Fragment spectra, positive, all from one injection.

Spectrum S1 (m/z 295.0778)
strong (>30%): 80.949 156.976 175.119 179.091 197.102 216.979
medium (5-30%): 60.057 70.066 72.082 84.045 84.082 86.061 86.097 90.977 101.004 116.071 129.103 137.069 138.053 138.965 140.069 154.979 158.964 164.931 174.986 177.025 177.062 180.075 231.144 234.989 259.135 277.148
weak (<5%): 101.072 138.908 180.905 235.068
Neutral losses: H3PO4 to 197.102. Small ions: 86.097 C5H12N+, 86.061 C4H8NO+, 84.082 C5H10N+, 84.045 C4H6NO+, 72.082 C4H10N+. Retention time: 0.6 min.

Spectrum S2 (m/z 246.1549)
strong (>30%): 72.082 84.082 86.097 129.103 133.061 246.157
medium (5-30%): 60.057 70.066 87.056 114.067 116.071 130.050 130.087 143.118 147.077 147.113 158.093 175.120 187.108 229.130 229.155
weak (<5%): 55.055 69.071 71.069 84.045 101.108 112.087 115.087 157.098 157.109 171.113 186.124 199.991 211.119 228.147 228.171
Small ions: 158.093 C6H12N3O2+, 147.113 C6H15N2O2+, 147.077 C5H11N2O3+, 143.118 C7H15N2O+, 129.103 C6H13N2O+, 114.067 C4H8N3O+, 87.056 C3H7N2O+, 86.097 C5H12N+, 84.082 C5H10N+. Retention time: 0.7 min.

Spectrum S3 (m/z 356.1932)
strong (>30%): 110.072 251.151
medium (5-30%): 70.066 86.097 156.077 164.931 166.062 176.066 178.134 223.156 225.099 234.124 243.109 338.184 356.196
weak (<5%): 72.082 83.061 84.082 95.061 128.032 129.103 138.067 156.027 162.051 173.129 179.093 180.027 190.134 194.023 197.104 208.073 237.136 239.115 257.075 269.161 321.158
Tentatively CC(C)CC(N)C(=O)NC(Cc1cnc[nH]1)C(=O)NC(CO)C(=O)O or a related isomer (C15H25N5O5, [M+H]+). Class: Polypeptides. Retention time: 0.7 min.
Fragment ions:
m/z 70.066 C4H8N+
m/z 84.082 C5H10N+
m/z 86.097 C5H12N+
m/z 110.072 C5H8N3+
m/z 156.077 C6H10N3O2+
m/z 166.062 C7H8N3O2+
m/z 173.129 C8H17N2O2+
m/z 176.066 C5H10N3O4+
m/z 178.134 C10H16N3+
m/z 223.156 C11H19N4O+
m/z 225.099 C9H13N4O3+
m/z 234.124 C12H16N3O2+
m/z 243.109 C9H15N4O4+
m/z 251.151 C12H19N4O2+
m/z 338.184 C15H24N5O4+
m/z 356.196 precursor
Possible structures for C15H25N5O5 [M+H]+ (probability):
CC(C)CC(N)C(=O)NC(Cc1cnc[nH]1)C(=O)NC(CO)C(=O)O 0.24
other 0.76

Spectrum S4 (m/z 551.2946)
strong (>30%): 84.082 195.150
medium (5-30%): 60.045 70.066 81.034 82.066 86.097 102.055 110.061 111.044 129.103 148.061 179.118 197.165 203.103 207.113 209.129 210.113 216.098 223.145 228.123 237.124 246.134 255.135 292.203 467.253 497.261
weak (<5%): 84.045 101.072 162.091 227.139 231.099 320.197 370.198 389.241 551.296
Tentative composition C23H43N4O11+. Retention time: 0.8 min.
Fragment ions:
m/z 60.045 C2H6NO+
m/z 70.066 C4H8N+
m/z 81.034 C5H5O+
m/z 82.066 C5H8N+
m/z 84.045 C4H6NO+
m/z 84.082 C5H10N+
m/z 86.097 C5H12N+
m/z 101.072 C4H9N2O+
m/z 102.055 C4H8NO2+
m/z 110.061 C6H8NO+
m/z 111.044 C6H7O2+
m/z 129.103 C6H13N2O+
m/z 148.061 C5H10NO4+
m/z 162.091 C10H12NO+
m/z 179.118 C10H15N2O+
m/z 195.150 C11H19N2O+
m/z 197.165 C11H21N2O+
m/z 203.103 C8H15N2O4+
m/z 207.113 C11H15N2O2+
m/z 209.129 C11H17N2O2+
m/z 210.113 C11H16NO3+
m/z 216.098 C8H14N3O4+
m/z 223.145 C12H19N2O2+
m/z 227.139 C11H19N2O3+
m/z 228.123 C11H18NO4+
m/z 231.099 C9H15N2O5+
m/z 237.124 C12H17N2O3+
m/z 246.134 C11H20NO5+
m/z 255.135 C12H19N2O4+
m/z 292.203 C16H26N3O2+
m/z 370.198 C17H28N3O6+
m/z 389.241 C17H33N4O6+
m/z 467.253 C22H35N4O7+
m/z 497.261 C23H37N4O8+
m/z 551.296 precursor

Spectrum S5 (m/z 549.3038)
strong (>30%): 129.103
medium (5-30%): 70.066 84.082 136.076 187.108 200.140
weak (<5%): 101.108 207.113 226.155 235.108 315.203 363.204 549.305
Tentatively CC(NC(=O)C1CCCN1C(=O)C(CCCCN)NC(=O)C(C)NC(=O)C(N)Cc1ccc(O)cc1)C(=O)O or a related isomer (C26H40N6O7, [M+H]+). Class: Polypeptides. Retention time: 1.0 min.
Fragment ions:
m/z 70.066 C4H8N+
m/z 84.082 C5H10N+
m/z 129.103 C6H13N2O+
m/z 136.076 C8H10NO+
m/z 187.108 C8H15N2O3+
m/z 200.140 C9H18N3O2+
m/z 207.113 C11H15N2O2+
m/z 549.305 precursor
Possible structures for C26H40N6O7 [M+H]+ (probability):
CC(NC(=O)C1CCCN1C(=O)C(CCCCN)NC(=O)C(C)NC(=O)C(N)Cc1ccc(O)cc1)C(=O)O 0.56
other 0.44

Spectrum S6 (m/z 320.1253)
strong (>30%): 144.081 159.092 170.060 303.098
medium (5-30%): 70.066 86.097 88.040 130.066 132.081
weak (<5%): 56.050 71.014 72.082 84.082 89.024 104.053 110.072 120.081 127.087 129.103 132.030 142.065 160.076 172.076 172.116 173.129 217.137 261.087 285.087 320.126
Likely Tryptophyl-Aspartate, NC(Cc1c[nH]c2ccccc12)C(=O)NC(CC(=O)O)C(=O)O or a close isomer (C15H17N3O5, [M+H]+). Class: Carboxylic acids and derivatives. Retention time: 1.4 min.
Fragment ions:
m/z 70.066 C4H8N+
m/z 86.097 C5H12N+
m/z 88.040 C3H6NO2+
m/z 130.066 C9H8N+
m/z 132.081 C9H10N+
m/z 144.081 C10H10N+
m/z 159.092 C10H11N2+
m/z 170.060 C11H8NO+
m/z 303.098 C15H15N2O5+
m/z 320.126 precursor
Possible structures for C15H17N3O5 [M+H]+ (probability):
Tryptophyl-Aspartate, NC(Cc1c[nH]c2ccccc12)C(=O)NC(CC(=O)O)C(=O)O 0.71
other 0.29

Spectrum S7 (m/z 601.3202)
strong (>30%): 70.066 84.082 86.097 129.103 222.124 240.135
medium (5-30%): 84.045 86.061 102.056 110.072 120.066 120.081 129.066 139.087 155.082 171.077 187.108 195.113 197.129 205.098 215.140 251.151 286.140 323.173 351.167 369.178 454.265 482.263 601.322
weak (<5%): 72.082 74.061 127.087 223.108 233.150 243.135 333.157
C26H45N6O10+; most likely C26H44N6O10 as [M+H]+. No structure assigned. Class: Polypeptides. Retention time: 1.5 min.
Fragment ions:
m/z 70.066 C4H8N+
m/z 72.082 C4H10N+
m/z 74.061 C3H8NO+
m/z 84.045 C4H6NO+
m/z 84.082 C5H10N+
m/z 86.061 C4H8NO+
m/z 86.097 C5H12N+
m/z 102.056 C4H8NO2+
m/z 110.072 C5H8N3+
m/z 120.066 C4H10NO3+
m/z 120.081 C8H10N+
m/z 127.087 C6H11N2O+
m/z 129.066 C5H9N2O2+
m/z 129.103 C6H13N2O+
m/z 139.087 C7H11N2O+
m/z 155.082 C7H11N2O2+
m/z 171.077 C7H11N2O3+
m/z 187.108 C8H15N2O3+
m/z 195.113 C10H15N2O2+
m/z 197.129 C10H17N2O2+
m/z 205.098 C11H13N2O2+
m/z 215.140 C10H19N2O3+
m/z 222.124 C11H16N3O2+
m/z 240.135 C11H18N3O3+
m/z 286.140 C12H20N3O5+
m/z 323.173 C15H23N4O4+
m/z 333.157 C16H21N4O4+
m/z 482.263 C22H36N5O7+
m/z 601.322 precursor
Possible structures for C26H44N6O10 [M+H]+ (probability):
CCC(C)C(NC(=O)C(CCC(=O)O)NC(=O)C(CCCCN)NC(=O)C1CCC(=O)N1)C(=O)NC(C(=O)O)C(C)O (in silico) 0.12
other 0.88

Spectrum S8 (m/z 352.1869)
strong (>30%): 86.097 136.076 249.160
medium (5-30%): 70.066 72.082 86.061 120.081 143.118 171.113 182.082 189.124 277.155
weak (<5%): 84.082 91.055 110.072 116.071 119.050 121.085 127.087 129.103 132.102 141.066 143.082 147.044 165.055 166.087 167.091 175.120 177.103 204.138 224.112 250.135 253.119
Tentatively Tyr-Leu-Gly, CC(C)CC(NC(=O)C(N)Cc1ccc(O)cc1)C(=O)NCC(=O)O or a related isomer (C17H25N3O5, [M+H]+). Retention time: 1.5 min.
Fragment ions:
m/z 70.066 C4H8N+
m/z 72.082 C4H10N+
m/z 86.061 C4H8NO+
m/z 86.097 C5H12N+
m/z 120.081 C8H10N+
m/z 136.076 C8H10NO+
m/z 143.118 C7H15N2O+
m/z 171.113 C8H15N2O2+
m/z 177.103 C10H13N2O+
m/z 182.082 C9H12NO3+
m/z 189.124 C8H17N2O3+
m/z 249.160 C14H21N2O2+
m/z 250.135 C16H16N3+
m/z 277.155 C15H21N2O3+
Possible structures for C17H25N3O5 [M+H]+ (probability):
Tyr-Leu-Gly, CC(C)CC(NC(=O)C(N)Cc1ccc(O)cc1)C(=O)NCC(=O)O 0.40
Tyr-Ile-Gly, CCC(C)C(NC(=O)C(N)Cc1ccc(O)cc1)C(=O)NCC(=O)O 0.11
other 0.49

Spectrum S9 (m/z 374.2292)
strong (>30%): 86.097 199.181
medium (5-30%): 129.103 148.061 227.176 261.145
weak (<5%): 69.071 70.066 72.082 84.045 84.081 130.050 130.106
Tentatively Ile-Ile-Glu, CCC(C)C(N)C(=O)NC(C(=O)NC(CCC(=O)O)C(=O)O)C(C)CC or a related isomer (C17H31N3O6, [M+H]+). Retention time: 1.6 min.
Fragment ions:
m/z 86.097 C5H12N+
m/z 129.103 C6H13N2O+
m/z 148.061 C5H10NO4+
m/z 199.181 C11H23N2O+
m/z 227.176 C12H23N2O2+
m/z 261.145 C11H21N2O5+
Possible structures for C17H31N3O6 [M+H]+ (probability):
Ile-Ile-Glu, CCC(C)C(N)C(=O)NC(C(=O)NC(CCC(=O)O)C(=O)O)C(C)CC 0.17
Leu-Leu-Glu, CC(C)CC(N)C(=O)NC(CC(C)C)C(=O)NC(CCC(=O)O)C(=O)O 0.10
Ile-Leu-Glu, CCC(C)C(N)C(=O)NC(CC(C)C)C(=O)NC(CCC(=O)O)C(=O)O 0.07
Leu-Ile-Glu, CCC(C)C(NC(=O)C(N)CC(C)C)C(=O)NC(CCC(=O)O)C(=O)O 0.05
other 0.61

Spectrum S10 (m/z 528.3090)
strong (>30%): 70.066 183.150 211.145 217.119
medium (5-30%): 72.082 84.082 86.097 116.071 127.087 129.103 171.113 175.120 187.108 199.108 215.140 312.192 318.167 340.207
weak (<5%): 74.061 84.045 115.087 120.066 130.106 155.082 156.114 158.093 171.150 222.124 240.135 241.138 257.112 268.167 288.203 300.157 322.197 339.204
Small ions: 171.113 C8H15N2O2+, 129.103 C6H13N2O+, 127.087 C6H11N2O+, 116.071 C5H10NO2+, 86.097 C5H12N+, 84.082 C5H10N+. Retention time: 1.7 min.

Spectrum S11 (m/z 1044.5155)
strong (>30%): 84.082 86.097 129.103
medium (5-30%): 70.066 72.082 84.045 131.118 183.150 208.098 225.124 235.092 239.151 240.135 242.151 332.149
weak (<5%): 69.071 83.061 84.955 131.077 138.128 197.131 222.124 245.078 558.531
Small ions: 131.118 C6H15N2O+, 129.103 C6H13N2O+, 86.097 C5H12N+, 84.082 C5H10N+, 84.045 C4H6NO+, 72.082 C4H10N+. Retention time: 1.7 min.

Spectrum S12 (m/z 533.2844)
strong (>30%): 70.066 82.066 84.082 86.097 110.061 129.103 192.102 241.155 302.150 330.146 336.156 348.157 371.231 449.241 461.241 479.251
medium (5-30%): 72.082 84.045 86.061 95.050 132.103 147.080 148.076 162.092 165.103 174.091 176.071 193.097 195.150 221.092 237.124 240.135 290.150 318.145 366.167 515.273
Neutral losses: H2O to 515.273, C6H10O5 to 371.231. Small ions: 165.103 C9H13N2O+, 132.103 C6H14NO2+, 129.103 C6H13N2O+, 110.061 C6H8NO+, 95.050 C6H7O+, 86.097 C5H12N+, 86.061 C4H8NO+, 84.082 C5H10N+, 84.045 C4H6NO+. Retention time: 1.7 min.

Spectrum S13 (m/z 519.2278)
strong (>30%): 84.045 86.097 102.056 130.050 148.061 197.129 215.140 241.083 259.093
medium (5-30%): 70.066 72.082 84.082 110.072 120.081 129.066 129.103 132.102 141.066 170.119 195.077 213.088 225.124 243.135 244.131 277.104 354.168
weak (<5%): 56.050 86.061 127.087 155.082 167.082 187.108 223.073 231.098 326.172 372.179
Small ions: 170.119 C9H16NO2+, 148.061 C5H10NO4+, 141.066 C6H9N2O2+, 132.102 C6H14NO2+, 130.050 C5H8NO3+, 129.103 C6H13N2O+, 129.066 C5H9N2O2+, 120.081 C8H10N+, 110.072 C5H8N3+, 102.056 C4H8NO2+, 86.097 C5H12N+, 84.082 C5H10N+, 84.045 C4H6NO+. Retention time: 1.9 min.

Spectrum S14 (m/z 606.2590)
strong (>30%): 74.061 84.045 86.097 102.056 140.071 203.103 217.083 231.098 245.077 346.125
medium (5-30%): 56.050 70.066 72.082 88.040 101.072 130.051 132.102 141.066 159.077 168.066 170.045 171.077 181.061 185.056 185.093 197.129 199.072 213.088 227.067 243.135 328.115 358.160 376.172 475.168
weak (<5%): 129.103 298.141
Small ions: 171.077 C7H11N2O3+, 168.066 C8H10NO3+, 159.077 C6H11N2O3+, 141.066 C6H9N2O2+, 140.071 C7H10NO2+, 132.102 C6H14NO2+, 130.051 C5H8NO3+, 102.056 C4H8NO2+, 101.072 C4H9N2O+, 88.040 C3H6NO2+, 86.097 C5H12N+, 84.045 C4H6NO+, 74.061 C3H8NO+. Retention time: 2.0 min.

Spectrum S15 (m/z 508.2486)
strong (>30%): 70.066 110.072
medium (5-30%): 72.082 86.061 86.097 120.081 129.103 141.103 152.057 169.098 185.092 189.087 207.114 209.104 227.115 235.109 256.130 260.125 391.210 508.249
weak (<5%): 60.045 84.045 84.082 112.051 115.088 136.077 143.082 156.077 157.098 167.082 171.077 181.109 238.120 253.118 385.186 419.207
Small ions: 169.098 C8H13N2O2+, 141.103 C7H13N2O+, 129.103 C6H13N2O+, 120.081 C8H10N+, 110.072 C5H8N3+, 86.097 C5H12N+, 86.061 C4H8NO+, 72.082 C4H10N+. Retention time: 2.3 min.

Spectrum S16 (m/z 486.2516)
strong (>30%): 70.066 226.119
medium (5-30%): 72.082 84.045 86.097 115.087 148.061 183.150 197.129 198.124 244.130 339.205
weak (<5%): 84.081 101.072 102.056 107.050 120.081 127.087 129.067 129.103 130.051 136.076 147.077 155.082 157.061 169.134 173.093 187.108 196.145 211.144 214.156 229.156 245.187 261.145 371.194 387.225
Small ions: 148.061 C5H10NO4+, 115.087 C5H11N2O+, 86.097 C5H12N+, 84.045 C4H6NO+. Retention time: 2.4 min.

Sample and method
Mass spectrometer: Q Exactive
This injection: treatment: chemical mixture added; time: 6 h; run type: medium control; extract: methanol-water 1:1; method: C18 reverse phase, positive ESI, Q Exactive
Data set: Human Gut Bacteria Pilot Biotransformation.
Tags: biotransformation, hamburger
